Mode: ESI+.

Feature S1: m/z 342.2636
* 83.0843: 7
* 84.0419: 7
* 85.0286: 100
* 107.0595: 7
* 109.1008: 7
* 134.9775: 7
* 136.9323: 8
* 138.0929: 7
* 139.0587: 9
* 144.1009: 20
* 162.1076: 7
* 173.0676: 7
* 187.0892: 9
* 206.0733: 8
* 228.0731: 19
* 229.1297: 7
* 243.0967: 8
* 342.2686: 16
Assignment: Tentative composition C19H36NO4+. Likely class: Fatty Acyls. It comes off at 166 s.
Peak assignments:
109.1008 C8H13+
85.0286 C4H5O2+

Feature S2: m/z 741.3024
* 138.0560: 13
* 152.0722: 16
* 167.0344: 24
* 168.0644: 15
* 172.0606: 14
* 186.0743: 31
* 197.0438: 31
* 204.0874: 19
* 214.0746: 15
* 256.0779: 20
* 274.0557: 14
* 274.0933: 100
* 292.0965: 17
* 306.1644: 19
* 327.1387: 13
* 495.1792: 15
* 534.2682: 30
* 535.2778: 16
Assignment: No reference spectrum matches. No formula scored well. It comes off at 78 s.

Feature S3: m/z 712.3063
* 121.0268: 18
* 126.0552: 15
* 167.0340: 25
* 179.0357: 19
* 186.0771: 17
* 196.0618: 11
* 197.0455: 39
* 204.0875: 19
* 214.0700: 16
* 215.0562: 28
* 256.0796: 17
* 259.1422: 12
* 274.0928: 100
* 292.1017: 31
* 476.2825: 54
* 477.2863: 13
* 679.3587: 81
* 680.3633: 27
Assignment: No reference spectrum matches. No formula scored well. By mass alone: 126.0552 C6H8NO2+. It comes off at 47 s.

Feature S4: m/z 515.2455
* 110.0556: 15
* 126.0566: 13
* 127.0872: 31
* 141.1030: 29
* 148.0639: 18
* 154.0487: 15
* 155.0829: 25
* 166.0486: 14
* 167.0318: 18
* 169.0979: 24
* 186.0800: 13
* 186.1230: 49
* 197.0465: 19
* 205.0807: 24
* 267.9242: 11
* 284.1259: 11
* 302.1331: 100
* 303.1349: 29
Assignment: Ion C21H35N6O9+, likely [M+H]+ of C21H34N6O9; structure open. Likely class: Carboxylic acids and derivatives. This scan alone may not settle the call. It comes off at 57 s.
Candidates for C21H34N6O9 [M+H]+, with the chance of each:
CC(C)C(NC(=O)C(N)CC(N)=O)C(=O)N1CCCC1C(=O)NCC(=O)NC(CCC(=O)O)C(=O)O (in silico): 19%
something else: 81%
Peak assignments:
284.1259 C14H20O6+•
186.1230 C8H16N3O2+
169.0979 C8H13N2O2+
166.0486 C6H6N4O2+•
154.0487 C5H6N4O2+•
148.0639 C8H8N2O+•
141.1030 C7H13N2O+
127.0872 C6H11N2O+

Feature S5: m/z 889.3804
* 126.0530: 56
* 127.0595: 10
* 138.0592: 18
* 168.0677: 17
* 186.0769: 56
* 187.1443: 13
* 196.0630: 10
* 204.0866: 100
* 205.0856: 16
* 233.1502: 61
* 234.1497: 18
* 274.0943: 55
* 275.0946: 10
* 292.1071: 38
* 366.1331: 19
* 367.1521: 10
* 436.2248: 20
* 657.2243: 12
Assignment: Tentative composition C35H61N4O22+. It comes off at 64 s.
Peak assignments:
657.2243 C26H41O19+
366.1331 C21H20NO5+
292.1071 C17H14N3O2+
274.0943 C14H14N2O4+•
234.1497 C14H20NO2+
233.1502 C10H21N2O4+
205.0856 C12H13O3+
204.0866 C8H14NO5+
196.0630 C12H8N2O+•
187.1443 C9H19N2O2+
186.0769 C8H12NO4+
168.0677 C11H8N2+•
126.0530 C4H6N4O+•

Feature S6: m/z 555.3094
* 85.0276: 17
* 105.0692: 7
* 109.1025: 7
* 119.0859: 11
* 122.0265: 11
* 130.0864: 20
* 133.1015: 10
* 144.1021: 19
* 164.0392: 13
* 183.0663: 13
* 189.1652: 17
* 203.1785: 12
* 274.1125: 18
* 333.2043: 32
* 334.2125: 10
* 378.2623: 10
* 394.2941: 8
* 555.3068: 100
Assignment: Tentative composition C28H47N2O7S+. This scan alone may not settle the call. It comes off at 156 s.
Peak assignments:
555.3068 precursor
394.2941 C23H40NO4+ (loss of C5H7NO3S)
378.2623 C22H36NO4+ (loss of C6H11NO3S)
334.2125 C20H30O4+•
333.2043 C20H29O4+
274.1125 C15H18N2OS+•
203.1785 C15H23+
144.1021 C7H14NO2+
133.1015 C10H13+
130.0864 C6H12NO2+
122.0265 C3H8NO2S+
119.0859 C9H11+
105.0692 C8H9+
85.0276 C4H5O2+

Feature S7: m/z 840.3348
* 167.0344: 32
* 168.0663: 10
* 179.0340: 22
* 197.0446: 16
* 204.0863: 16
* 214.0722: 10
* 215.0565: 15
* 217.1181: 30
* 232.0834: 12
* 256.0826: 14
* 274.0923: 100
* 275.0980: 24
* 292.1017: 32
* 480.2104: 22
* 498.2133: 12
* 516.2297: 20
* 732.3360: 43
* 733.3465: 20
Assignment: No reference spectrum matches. No formula scored well. Losses from the precursor: C12H20O10 to 516.2297. By mass alone: 168.0663 C8H10NO3+. It comes off at 47 s.

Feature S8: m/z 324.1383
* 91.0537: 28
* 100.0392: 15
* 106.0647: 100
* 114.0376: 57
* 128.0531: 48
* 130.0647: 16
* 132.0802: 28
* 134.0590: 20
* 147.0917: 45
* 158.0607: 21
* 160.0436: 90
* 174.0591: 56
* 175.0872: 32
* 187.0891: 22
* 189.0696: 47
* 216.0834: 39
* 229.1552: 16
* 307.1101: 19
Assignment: [M+H]+ of C15H21N3O3S, probably CC1(C)SC(CNC(=O)C(N)c2ccccc2)NC1C(=O)O. It comes off at 105 s.
Candidates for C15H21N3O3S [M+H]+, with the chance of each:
CC1(C)SC(CNC(=O)C(N)c2ccccc2)NC1C(=O)O: 77%
something else: 23%
Peak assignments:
307.1101 C15H19N2O3S+ (loss of NH3)
216.0834 C13H14NS+ (loss of C2H8N2O3)
189.0696 C7H13N2O2S+ (loss of C8H9NO)
187.0891 C8H15N2OS+ (loss of C7H7NO2)
175.0872 C10H11N2O+ (loss of C5H11NO2S)
174.0591 C7H12NO2S+ (loss of C8H10N2O)
160.0436 C6H10NO2S+ (loss of C9H12N2O)
158.0607 C10H8NO+ (loss of C5H14N2O2S)
147.0917 C9H11N2+ (loss of C6H11NO3S)
132.0802 C9H10N+ (loss of C6H12N2O3S)
130.0647 C9H8N+ (loss of C6H14N2O3S)
128.0531 C6H10NS+ (loss of C9H12N2O3)
114.0376 C5H8NS+
106.0647 C7H8N+
100.0392 C4H6NO2+
91.0537 C7H7+ benzyl/tropylium

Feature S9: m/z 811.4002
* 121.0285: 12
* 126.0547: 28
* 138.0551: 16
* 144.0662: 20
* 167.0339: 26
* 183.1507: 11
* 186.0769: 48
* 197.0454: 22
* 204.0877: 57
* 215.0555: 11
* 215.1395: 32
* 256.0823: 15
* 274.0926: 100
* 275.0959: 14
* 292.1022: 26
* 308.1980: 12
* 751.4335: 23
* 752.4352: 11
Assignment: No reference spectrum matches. No formula scored well. By mass alone: 144.0662 C6H10NO3+, 138.0551 C7H8NO2+. It comes off at 113 s.

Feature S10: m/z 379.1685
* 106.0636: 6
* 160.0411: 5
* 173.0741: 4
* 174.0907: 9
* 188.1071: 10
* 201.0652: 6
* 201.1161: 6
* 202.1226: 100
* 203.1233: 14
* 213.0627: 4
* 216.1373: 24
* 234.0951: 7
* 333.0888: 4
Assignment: Ion C19H27N2O4S+, likely [M+H]+ of C19H26N2O4S; structure open. This scan alone may not settle the call. It comes off at 137 s.
Peak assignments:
234.0951 C13H16NOS+ (loss of C6H11NO3)
216.1373 C14H18NO+ (loss of C5H9NO3S)
202.1226 C13H16NO+ (loss of C6H11NO3S)
201.0652 C11H9N2O2+ (loss of C8H18O2S)
188.1071 C12H14NO+ (loss of C7H13NO3S)
174.0907 C11H12NO+
173.0741 C7H13N2OS+

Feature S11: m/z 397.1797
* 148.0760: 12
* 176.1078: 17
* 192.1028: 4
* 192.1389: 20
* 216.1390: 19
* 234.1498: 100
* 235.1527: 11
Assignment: Tentative composition C19H29N2O5S+. It comes off at 119 s.
Peak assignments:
234.1498 C14H20NO2+ (loss of C5H9NO3S)
216.1390 C14H18NO+ (loss of C5H11NO4S)
192.1389 C12H18NO+
192.1028 C11H14NO2+
176.1078 C11H14NO+
148.0760 C9H10NO+

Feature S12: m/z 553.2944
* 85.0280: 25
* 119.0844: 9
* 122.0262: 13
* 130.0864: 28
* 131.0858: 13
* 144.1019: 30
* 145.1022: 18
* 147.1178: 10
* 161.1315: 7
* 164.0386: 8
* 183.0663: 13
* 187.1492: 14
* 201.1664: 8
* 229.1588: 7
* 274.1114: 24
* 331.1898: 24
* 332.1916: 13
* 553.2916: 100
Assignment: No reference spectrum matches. No formula scored well. By mass alone: 144.1019 C7H14NO2+, 131.0858 C10H11+, 130.0864 C6H12NO2+, 85.0280 C4H5O2+. It comes off at 149 s.

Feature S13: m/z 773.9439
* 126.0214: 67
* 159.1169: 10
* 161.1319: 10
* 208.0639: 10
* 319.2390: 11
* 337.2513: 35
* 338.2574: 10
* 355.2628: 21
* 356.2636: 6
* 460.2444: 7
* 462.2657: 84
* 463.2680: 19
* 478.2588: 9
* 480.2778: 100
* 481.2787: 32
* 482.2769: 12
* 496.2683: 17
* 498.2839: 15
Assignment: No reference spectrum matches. No formula scored well. By mass alone: 161.1319 C12H17+, 159.1169 C12H15+. It comes off at 131 s.

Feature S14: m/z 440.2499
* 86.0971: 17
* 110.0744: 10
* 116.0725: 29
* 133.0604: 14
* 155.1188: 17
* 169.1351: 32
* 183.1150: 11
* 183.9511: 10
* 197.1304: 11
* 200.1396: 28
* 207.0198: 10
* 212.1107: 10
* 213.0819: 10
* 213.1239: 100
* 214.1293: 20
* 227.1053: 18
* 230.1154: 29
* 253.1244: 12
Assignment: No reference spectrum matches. No formula scored well. By mass alone: 86.0971 C5H12N+. It comes off at 62 s.

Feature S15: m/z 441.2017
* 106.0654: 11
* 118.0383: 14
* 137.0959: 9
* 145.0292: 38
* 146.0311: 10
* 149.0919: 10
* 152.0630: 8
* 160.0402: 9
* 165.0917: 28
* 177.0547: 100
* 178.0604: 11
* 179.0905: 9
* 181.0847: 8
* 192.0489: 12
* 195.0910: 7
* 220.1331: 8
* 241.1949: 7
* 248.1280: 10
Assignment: Likely Diferuloyl putrescine, COc1cc(C=CC(=O)NCCCCNC(=O)C=Cc2ccc(O)c(OC)c2)ccc1O or a close isomer (C24H28N2O6, [M+H]+). It comes off at 134 s.
Candidates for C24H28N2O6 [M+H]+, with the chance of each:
Diferuloyl putrescine, COc1cc(C=CC(=O)NCCCCNC(=O)C=Cc2ccc(O)c(OC)c2)ccc1O: 47%
COc1cc(C=CC(=O)N(CCCCN)C(=O)C=Cc2ccc(O)c(OC)c2)ccc1O: 5%
something else: 48%
Peak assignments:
248.1280 C14H18NO3+ (loss of C10H11NO3)
241.1949 C18H25+
220.1331 C13H18NO2+
195.0910 C13H11N2+
179.0905 C7H15O5+
177.0547 C10H9O3+
165.0917 C10H13O2+
160.0402 C9H6NO2+
149.0919 C5H13N2O3+
145.0292 C9H5O2+
137.0959 C9H13O+
106.0654 C7H8N+

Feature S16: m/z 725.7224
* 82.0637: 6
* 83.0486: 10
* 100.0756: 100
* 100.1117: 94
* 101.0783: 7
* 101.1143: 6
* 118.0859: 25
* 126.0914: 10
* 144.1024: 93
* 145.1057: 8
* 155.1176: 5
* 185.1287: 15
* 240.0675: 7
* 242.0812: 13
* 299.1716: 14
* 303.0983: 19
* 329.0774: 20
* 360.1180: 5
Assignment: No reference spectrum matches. No formula scored well. By mass alone: 144.1024 C7H14NO2+, 126.0914 C7H12NO+, 118.0859 C5H12NO2+, 100.1117 C6H14N+. It comes off at 103 s.

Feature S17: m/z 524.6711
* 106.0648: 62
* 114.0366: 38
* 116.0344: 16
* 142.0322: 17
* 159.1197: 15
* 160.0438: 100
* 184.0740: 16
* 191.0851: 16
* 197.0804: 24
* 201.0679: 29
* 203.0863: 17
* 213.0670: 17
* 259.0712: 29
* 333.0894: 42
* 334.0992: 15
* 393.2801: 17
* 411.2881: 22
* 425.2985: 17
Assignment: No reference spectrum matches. No formula scored well. By mass alone: 116.0344 C4H6NO3+, 106.0648 C7H8N+. It comes off at 158 s.

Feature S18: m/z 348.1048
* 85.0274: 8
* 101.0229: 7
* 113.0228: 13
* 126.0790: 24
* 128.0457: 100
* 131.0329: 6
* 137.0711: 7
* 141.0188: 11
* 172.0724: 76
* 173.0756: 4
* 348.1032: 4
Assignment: Likely Cc1ncc([N+](=O)[O-])n1CCOC1OC(C(=O)O)C(O)C(O)C1O or a close isomer (C12H17N3O9, [M+H]+). Likely class: Organooxygen compounds. It comes off at 42 s.
Candidates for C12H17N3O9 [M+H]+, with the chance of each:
Cc1ncc([N+](=O)[O-])n1CCOC1OC(C(=O)O)C(O)C(O)C1O: 77%
something else: 23%
Peak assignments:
348.1032 precursor
172.0724 C6H10N3O3+ (loss of C6H8O6)
141.0188 C6H5O4+
137.0711 C7H9N2O+
128.0457 C4H6N3O2+
113.0228 C5H5O3+
101.0229 C4H5O3+

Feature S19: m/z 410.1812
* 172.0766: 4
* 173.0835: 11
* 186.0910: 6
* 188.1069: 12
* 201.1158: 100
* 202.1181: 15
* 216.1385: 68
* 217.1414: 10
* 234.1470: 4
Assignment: Tentative composition C20H28NO8+. This scan alone may not settle the call. It comes off at 120 s.
Peak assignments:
216.1385 C14H18NO+ (loss of C6H10O7)
201.1158 C13H15NO+•
188.1069 C12H14NO+
186.0910 C12H12NO+
173.0835 C11H11NO+•
172.0766 C11H10NO+

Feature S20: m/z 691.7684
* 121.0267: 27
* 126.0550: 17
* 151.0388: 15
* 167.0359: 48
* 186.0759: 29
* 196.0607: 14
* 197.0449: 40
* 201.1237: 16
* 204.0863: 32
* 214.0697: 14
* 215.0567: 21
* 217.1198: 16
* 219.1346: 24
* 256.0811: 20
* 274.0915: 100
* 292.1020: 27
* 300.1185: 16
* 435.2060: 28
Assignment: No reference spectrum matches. No formula scored well. By mass alone: 126.0550 C6H8NO2+. It comes off at 49 s.

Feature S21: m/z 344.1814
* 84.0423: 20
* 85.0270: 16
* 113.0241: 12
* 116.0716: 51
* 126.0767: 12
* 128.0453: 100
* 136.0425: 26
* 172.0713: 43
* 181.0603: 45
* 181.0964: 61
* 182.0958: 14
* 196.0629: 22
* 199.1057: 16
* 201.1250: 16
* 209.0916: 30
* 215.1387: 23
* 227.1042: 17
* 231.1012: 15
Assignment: Tentative composition C15H26N3O6+. This scan alone may not settle the call. It comes off at 42 s.
Candidates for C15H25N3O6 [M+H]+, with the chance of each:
Glu-Val-Pro, CC(C)C(NC(=O)C(N)CCC(=O)O)C(=O)N1CCCC1C(=O)O: 13%
Glu-Pro-Val, CC(C)C(NC(=O)C1CCCN1C(=O)C(N)CCC(=O)O)C(=O)O: 3%
Asp-Ile-Pro, CCC(C)C(NC(=O)C(N)CC(=O)O)C(=O)N1CCCC1C(=O)O: 3%
something else: 81%
Peak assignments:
231.1012 C14H15O3+ (loss of CH11N3O3)
227.1042 C13H13N3O+•
215.1387 C10H19N2O3+ (loss of C5H7NO3)
209.0916 C10H13N2O3+ (loss of C5H13NO3)
201.1250 C12H15N3+•
196.0629 C12H8N2O+•
182.0958 C13H12N+ (loss of C2H14N2O6)
181.0964 C9H13N2O2+ (loss of C6H13NO4)
181.0603 C8H9N2O3+ (loss of C7H17NO3)
172.0713 C6H10N3O3+ (loss of C9H16O3)
128.0453 C4H6N3O2+
116.0716 C5H10NO2+
113.0241 C5H5O3+

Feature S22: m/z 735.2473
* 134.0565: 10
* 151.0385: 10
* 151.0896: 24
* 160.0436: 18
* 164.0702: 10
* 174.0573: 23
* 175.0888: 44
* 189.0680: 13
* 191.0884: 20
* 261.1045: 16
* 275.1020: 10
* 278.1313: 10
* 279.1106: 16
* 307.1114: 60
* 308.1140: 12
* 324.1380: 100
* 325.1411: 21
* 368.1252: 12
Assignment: Tentative composition C32H43N6O10S2+. It comes off at 76 s.
Candidates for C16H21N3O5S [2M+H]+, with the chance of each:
CC1(C)SC(C(NC(=O)C(N)c2ccccc2)C(=O)O)NC1C(=O)O: 30%
something else: 70%
Peak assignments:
278.1313 C14H20N3OS+
164.0702 C9H10NO2+
160.0436 C6H10NO2S+
151.0896 C5H15N2OS+
151.0385 C8H7O3+
134.0565 C3H8N3O3+

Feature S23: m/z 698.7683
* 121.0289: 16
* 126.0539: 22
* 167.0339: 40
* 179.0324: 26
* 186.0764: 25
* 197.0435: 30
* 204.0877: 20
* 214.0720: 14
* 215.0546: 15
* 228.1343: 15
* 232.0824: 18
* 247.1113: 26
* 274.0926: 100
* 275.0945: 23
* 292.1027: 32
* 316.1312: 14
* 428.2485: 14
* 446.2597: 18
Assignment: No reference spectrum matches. No formula scored well. It comes off at 99 s.

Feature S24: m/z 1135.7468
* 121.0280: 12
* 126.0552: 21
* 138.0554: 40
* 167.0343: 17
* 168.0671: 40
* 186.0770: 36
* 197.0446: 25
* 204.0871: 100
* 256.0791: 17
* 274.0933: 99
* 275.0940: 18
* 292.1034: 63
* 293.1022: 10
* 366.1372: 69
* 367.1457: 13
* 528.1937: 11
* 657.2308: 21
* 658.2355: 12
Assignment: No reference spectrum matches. No formula scored well. By mass alone: 138.0554 C7H8NO2+, 126.0552 C6H8NO2+. It comes off at 56 s.

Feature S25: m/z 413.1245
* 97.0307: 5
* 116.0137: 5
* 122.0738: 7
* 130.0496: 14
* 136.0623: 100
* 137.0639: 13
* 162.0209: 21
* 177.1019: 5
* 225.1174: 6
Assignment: Ion C15H21N6O6S+, likely [M+H]+ of C15H20N6O6S; structure open. Likely class: 5'-deoxyribonucleosides. This scan alone may not settle the call. It comes off at 45 s.
Candidates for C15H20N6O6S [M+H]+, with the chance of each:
CC(=O)NC(CSCC1OC(n2cnc3c(N)ncnc32)C(O)C1O)C(=O)O (in silico): 16%
something else: 84%
Peak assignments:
225.1174 C10H17N4S+ (loss of C5H4N2O6)
177.1019 C10H13N2O+
136.0623 C5H6N5+
130.0496 C5H8NO3+
122.0738 C3H12N3S+

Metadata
Sample origin: Mus musculus
Mass spectrometer: impact
Sample: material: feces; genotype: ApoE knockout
Project: ApoE-Knockout Mice Hypoxia Antibiotics
